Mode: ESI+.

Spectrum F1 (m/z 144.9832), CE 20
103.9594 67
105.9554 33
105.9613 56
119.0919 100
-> Reads as inorganic or metal-containing ion. This scan alone may not settle the call. RT = 4 s

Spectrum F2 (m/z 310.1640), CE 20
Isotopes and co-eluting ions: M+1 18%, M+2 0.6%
119.0489 55 C8H7O+
120.0536 6
145.0261 11
147.0453 34
164.0510 7
175.0399 55
207.0605 11
207.0718 10
251.0915 100 C13H15O5+
252.0972 21
-> Ion formula probably C16H24NO5+. Likely class: Cinnamic acids and derivatives. This scan alone may not settle the call. RT = 13 s

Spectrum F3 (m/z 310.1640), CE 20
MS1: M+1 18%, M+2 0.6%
119.0502 36
129.0321 7
147.0436 24 C9H7O2+
147.0770 6
164.0501 6
175.0402 46
176.0421 8
207.0659 25 C11H11O4+
251.0923 100 C13H15O5+
252.0958 23
-> Ion formula probably C16H24NO5+. Likely class: Cinnamic acids and derivatives. This scan alone may not settle the call. RT = 13 s

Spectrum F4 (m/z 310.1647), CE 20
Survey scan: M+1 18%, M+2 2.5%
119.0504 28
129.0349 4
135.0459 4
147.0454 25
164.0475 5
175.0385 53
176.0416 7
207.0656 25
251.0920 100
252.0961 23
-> Ion formula probably C16H24NO5+. This scan alone may not settle the call. RT = 14 s

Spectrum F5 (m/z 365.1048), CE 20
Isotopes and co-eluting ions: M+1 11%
105.0775 8
119.0482 10 C8H7O+
147.0438 14 C9H7O2+
175.0366 31
185.0489 38
203.0538 100
207.0656 70 C11H11O4+
207.7837 19
213.1424 11
365.1056 32 C12H22NaO11+ precursor
-> Ion formula probably C12H22NaO11+. RT = 14 s

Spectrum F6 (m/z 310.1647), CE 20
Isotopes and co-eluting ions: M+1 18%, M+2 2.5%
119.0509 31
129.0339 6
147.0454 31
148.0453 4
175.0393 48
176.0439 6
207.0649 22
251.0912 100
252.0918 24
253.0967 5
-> Ion formula probably C16H24NO5+. This scan alone may not settle the call. RT = 14 s

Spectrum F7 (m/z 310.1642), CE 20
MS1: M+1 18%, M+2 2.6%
119.0507 32
129.0349 5
147.0443 25 C9H7O2+
148.0479 4
175.0404 44
176.0428 5
207.0644 23 C11H11O4+
208.0686 5
251.0913 100 C13H15O5+
252.0947 19
-> Ion formula probably C16H24NO5+. Likely class: Cinnamic acids and derivatives. This scan alone may not settle the call. RT = 14 s

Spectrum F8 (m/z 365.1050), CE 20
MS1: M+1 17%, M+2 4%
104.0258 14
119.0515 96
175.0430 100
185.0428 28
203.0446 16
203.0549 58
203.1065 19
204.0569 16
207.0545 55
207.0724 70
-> Ion formula probably C12H22NaO11+. This scan alone may not settle the call. RT = 15 s

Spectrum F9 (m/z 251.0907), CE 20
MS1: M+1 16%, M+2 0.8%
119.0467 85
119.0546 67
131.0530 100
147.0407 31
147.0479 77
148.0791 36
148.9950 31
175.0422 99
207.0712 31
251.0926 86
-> Ion formula probably C13H15O5+. Much of the strong signal is not assigned to this ion. RT = 15 s

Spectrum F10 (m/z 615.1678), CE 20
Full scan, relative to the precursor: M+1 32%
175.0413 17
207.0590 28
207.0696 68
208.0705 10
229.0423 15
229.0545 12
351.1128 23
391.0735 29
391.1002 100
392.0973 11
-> [M+Na]+ of C28H32O14; a weak lead is Disinapoyl Hexoside, COc1cc(C=CC(=O)OC2OC(CO)C(O)C(O)C2OC(=O)C=Cc2cc(OC)c(O)c(OC)c2)cc(OC)c1O or something close to it. RT = 15 s

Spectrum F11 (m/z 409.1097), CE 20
116.1042 18
122.9216 16
123.1190 20
170.9858 16
192.0690 14
247.0410 16 C7H12NaO8+
247.0565 100 C11H12NaO5+
248.0685 45 C13H12O5+•
260.0809 16
409.1039 42
-> Ion formula probably C17H22NaO10+. RT = 15 s

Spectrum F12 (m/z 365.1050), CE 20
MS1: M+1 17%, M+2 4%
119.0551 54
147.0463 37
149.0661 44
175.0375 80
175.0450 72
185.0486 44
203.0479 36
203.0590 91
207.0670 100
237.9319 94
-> Ion formula probably C12H22NaO11+. This scan alone may not settle the call. RT = 15 s

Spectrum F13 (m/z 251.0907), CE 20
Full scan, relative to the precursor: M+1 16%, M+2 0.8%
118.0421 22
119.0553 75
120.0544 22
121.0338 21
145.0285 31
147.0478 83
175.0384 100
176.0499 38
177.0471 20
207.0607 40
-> Ion formula probably C13H15O5+. Much of the strong signal is not assigned to this ion. RT = 16 s

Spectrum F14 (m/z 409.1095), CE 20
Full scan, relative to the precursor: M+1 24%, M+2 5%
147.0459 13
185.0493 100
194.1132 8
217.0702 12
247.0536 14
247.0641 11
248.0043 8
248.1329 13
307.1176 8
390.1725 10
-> No confident match or formula. RT = 17 s

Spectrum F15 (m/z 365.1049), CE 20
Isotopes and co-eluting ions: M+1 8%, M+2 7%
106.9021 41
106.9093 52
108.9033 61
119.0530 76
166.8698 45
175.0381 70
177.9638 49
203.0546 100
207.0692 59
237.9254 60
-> Ion formula probably C12H22NaO11+. This scan alone may not settle the call. Much of the strong signal is not assigned to this ion. RT = 17 s

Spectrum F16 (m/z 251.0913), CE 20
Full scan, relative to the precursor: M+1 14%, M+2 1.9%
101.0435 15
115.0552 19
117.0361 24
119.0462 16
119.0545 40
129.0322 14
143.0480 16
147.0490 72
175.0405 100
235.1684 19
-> Ion formula probably C13H15O5+. This scan alone may not settle the call. RT = 17 s

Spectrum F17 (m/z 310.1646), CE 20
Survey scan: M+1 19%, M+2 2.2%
119.0504 31
120.0545 3
129.0355 4
147.0453 23
175.0391 33
176.0459 6
207.0656 24 C11H11O4+
208.0683 4
251.0919 100 C13H15O5+
252.0946 16
-> Ion formula probably C16H24NO5+. Likely class: Cinnamic acids and derivatives. This scan alone may not settle the call. RT = 18 s

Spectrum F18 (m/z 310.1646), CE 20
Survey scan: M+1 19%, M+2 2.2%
119.0503 24
129.0353 5
147.0446 24 C9H7O2+
162.0353 4
175.0394 39
176.0439 7
207.0659 22 C11H11O4+
251.0917 100 C13H15O5+
252.0945 17
253.0956 4
-> Ion formula probably C16H24NO5+. Likely class: Cinnamic acids and derivatives. This scan alone may not settle the call. RT = 19 s

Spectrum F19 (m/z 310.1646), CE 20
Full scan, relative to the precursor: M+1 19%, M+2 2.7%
106.0466 3
119.0423 6
119.0502 22
147.0346 5
147.0448 18 C9H7O2+
175.0397 37
207.0674 17
251.0916 100 C13H15O5+
252.0814 4
252.0954 14
-> Ion formula probably C16H24NO5+. Likely class: Cinnamic acids and derivatives. This scan alone may not settle the call. RT = 19 s

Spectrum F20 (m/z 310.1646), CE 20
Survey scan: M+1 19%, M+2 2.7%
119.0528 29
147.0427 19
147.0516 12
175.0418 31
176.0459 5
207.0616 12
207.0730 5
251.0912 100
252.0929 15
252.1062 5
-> Ion formula probably C16H24NO5+. This scan alone may not settle the call. RT = 20 s

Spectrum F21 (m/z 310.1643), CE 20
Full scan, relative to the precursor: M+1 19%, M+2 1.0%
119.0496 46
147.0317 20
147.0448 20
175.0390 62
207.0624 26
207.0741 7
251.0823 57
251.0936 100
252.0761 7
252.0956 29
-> Ion formula probably C16H24NO5+. RT = 20 s

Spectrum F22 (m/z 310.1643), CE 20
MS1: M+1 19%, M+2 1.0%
119.0500 19 C8H7O+
147.0465 14
147.0805 11 C10H11O+
148.0494 7
175.0406 31
190.0677 7
206.0420 8
207.0652 17 C11H11O4+
251.0914 100 C13H15O5+
252.0945 13
-> Ion formula probably C16H24NO5+. Likely class: Cinnamic acids and derivatives. This scan alone may not settle the call. RT = 21 s

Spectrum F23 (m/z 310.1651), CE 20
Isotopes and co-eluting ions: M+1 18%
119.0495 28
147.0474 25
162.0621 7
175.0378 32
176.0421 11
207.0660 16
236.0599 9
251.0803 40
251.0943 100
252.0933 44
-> Ion formula probably C16H24NO5+. Much of the strong signal is not assigned to this ion. RT = 21 s

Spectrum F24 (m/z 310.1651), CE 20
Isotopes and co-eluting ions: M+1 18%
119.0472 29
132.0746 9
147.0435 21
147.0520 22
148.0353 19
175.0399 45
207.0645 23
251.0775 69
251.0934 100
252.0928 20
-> Ion formula probably C16H24NO5+. RT = 22 s

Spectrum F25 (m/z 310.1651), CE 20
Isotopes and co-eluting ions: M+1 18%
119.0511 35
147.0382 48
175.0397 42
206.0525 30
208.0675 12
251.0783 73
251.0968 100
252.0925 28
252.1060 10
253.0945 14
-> Ion formula probably C16H24NO5+. Much of the strong signal is not assigned to this ion. RT = 22 s

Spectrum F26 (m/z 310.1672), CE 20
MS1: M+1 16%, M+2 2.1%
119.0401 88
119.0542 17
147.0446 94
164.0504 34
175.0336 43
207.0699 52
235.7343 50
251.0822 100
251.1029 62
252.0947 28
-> Ranked ion formulas (unconfirmed): C13H28NO5S+ (score 0.16, explains 42%). RT = 22 s

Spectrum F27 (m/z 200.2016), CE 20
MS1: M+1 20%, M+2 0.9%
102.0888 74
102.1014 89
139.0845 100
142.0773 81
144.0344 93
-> Ion formula C12H26NO+; adduct and structure open. This scan alone may not settle the call. Much of the strong signal is not assigned to this ion. RT = 75 s

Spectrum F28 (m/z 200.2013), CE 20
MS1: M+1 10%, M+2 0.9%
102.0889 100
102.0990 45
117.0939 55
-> Ion formula C12H26NO+; adduct and structure open. This scan alone may not settle the call. Much of the strong signal is not assigned to this ion. RT = 77 s

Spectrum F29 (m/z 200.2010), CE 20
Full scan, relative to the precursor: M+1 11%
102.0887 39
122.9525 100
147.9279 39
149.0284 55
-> Ion formula probably C12H26NO+. Much of the strong signal is not assigned to this ion. RT = 78 s

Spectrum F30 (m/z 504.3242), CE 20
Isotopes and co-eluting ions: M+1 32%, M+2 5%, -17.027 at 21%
263.0436 16
263.0602 11
264.0494 6
319.1131 18
320.1156 10 C17H21O4P+•
375.1717 100 C21H28O4P+
376.1748 30
431.2123 6
431.2428 19
487.2643 12
-> [M+NH4]+ of C29H43O4P; best candidate, uncertain: CC(C)(C)c1cc2c(c(C(C)(C)C)c1)OP(=O)(O)Oc1c(cc(C(C)(C)C)cc1C(C)(C)C)C2. This scan alone may not settle the call. RT = 110 s.
Candidates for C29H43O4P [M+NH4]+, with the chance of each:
  CC(C)(C)c1cc2c(c(C(C)(C)C)c1)OP(=O)(O)Oc1c(cc(C(C)(C)C)cc1C(C)(C)C)C2: 0.57
  something else: 0.43

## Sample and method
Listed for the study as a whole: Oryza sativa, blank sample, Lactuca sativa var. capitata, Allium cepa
Mass spectrometer: Waters Xevo G2 Q-Tof
Run details: organism: Brassica napus; tissue: seed
Study: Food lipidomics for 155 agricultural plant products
